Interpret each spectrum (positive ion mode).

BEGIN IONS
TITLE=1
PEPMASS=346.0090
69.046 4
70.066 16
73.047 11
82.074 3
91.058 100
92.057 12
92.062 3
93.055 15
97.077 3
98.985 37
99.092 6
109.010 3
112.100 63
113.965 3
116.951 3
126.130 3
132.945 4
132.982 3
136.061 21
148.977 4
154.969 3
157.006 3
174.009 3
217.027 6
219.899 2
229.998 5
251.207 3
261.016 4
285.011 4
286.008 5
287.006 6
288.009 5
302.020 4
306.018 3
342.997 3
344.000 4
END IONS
Fragments with one fitting formula: 99.092 C5H11N2+, 93.055 C3H9O3+, 70.066 C4H8N+. Often a marker: 70.066 (proline immonium); isomers are possible. Formula: undetermined. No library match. Elutes at 463 s.

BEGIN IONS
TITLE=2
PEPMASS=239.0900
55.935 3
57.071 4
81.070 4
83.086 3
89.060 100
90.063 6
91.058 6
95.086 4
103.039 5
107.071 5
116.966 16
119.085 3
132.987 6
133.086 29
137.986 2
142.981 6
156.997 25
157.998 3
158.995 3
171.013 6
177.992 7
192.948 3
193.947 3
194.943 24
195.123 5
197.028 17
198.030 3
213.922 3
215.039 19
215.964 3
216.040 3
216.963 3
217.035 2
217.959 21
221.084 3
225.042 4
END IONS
Fragments with one fitting formula: 107.071 C4H11O3+, 103.039 C4H7O3+, 89.060 C4H9O2+. Often a marker: 89.060 (polyethylene glycol unit); isomers are possible. Formula: undetermined. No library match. Elutes at 456 s.

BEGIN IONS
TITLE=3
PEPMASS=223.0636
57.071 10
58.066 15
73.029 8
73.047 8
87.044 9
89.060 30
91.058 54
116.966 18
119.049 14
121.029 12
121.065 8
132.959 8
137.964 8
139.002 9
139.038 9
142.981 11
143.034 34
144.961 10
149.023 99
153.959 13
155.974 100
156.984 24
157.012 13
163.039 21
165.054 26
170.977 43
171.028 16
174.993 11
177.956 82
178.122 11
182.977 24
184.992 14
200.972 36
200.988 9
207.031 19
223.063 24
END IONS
Fragments with one fitting formula: 119.049 C8H7O+, 89.060 C4H9O2+, 87.044 C4H7O2+, 73.029 C3H5O2+, 57.071 C4H9+. Often a marker: 89.060 (polyethylene glycol unit); isomers are possible. Formula: undetermined. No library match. Elutes at 464 s.

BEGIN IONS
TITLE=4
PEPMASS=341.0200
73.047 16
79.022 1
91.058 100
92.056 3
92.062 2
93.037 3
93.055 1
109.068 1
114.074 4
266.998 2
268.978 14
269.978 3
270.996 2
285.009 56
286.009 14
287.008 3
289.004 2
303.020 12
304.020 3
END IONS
Reads as metal adduct ion. Confidence 0.85. Elutes at 456 s.

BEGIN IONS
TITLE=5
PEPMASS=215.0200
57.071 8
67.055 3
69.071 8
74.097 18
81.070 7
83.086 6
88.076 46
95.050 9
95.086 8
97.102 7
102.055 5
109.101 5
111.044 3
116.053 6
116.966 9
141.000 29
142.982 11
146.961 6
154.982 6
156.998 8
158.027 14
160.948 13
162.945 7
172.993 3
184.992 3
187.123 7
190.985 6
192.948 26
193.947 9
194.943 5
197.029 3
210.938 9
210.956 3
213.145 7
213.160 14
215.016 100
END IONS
Formula: undetermined. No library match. Elutes at 458 s.

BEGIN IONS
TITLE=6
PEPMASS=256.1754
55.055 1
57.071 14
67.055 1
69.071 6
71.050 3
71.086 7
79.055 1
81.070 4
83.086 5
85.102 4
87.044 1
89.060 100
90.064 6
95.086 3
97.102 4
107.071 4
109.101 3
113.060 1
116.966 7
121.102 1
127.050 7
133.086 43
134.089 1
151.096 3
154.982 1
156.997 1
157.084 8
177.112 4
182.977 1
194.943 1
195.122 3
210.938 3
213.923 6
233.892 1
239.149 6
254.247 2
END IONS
[M+NH4]+ of C10H22O6; probably pentaethylene glycol, OCCOCCOCCOCCOCCO or a near isomer. Likely class: Organooxygen compounds. Confidence 0.76. Elutes at 466 s.
Chance of each structure for C10H22O6 [M+NH4]+: pentaethylene glycol, OCCOCCOCCOCCOCCO, p=0.13 | none of these, p=0.87
Annotated peaks: m/z 177.112 C8H17O4+ loss of C2H9NO2 | m/z 133.086 C6H13O3+ loss of C4H13NO3 | m/z 97.102 C7H13+ loss of C3H13NO6 | m/z 89.060 C4H9O2+ loss of C6H17NO4 | m/z 83.086 C6H11+ loss of C4H15NO6 | m/z 71.086 C5H11+ loss of C5H15NO6 | m/z 69.071 C5H9+ loss of C5H17NO6 | m/z 57.071 C4H9+ loss of C6H17NO6

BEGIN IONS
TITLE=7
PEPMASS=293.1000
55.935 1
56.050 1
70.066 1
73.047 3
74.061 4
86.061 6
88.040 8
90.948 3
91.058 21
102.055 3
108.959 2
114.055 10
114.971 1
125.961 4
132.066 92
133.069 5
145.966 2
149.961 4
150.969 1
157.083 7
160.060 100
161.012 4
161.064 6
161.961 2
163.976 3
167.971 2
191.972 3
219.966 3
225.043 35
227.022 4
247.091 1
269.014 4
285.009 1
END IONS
Fragments with one fitting formula: 132.066 C5H10NO3+, 114.055 C5H8NO2+, 88.040 C3H6NO2+, 86.061 C4H8NO+. Formula: undetermined. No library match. Elutes at 467 s.

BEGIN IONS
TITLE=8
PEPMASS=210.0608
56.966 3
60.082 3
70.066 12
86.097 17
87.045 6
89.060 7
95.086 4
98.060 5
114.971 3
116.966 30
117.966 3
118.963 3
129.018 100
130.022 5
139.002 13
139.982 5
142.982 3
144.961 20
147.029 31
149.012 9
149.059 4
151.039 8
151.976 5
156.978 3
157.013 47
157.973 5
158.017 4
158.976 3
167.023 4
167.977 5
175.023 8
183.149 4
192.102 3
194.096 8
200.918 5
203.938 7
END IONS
[M+NH4]+ of C6H8O7; best candidate, uncertain: Citric acid, O=C(O)CC(O)(CC(=O)O)C(=O)O. Confidence 0.59. Elutes at 461 s.
Chance of each structure for C6H8O7 [M+NH4]+: Citric acid, O=C(O)CC(O)(CC(=O)O)C(=O)O, p=0.59 | 2-(dioxiran-3-ylmethyl)-2-hydroxybutanedioic acid, O=C(O)CC(O)(CC1OO1)C(=O)O, p=0.03 | none of these, p=0.38
Annotated peaks: m/z 175.023 C6H7O6+ loss of H2O + NH3 | m/z 157.013 C6H5O5+ loss of 2 H2O + NH3 | m/z 147.029 C5H7O5+ loss of CH5NO2 | m/z 129.018 C5H5O4+ loss of CH7NO3 | m/z 89.060 C4H9O2+ loss of C2H3NO5 | m/z 87.045 C4H7O2+ loss of C2H5NO5

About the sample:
Sample origin: Theonella swinhoei
Acquired on: Q Exactive
Preparation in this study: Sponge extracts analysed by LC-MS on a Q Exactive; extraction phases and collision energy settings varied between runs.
Title: Theonella swinhoei (white chemotype)
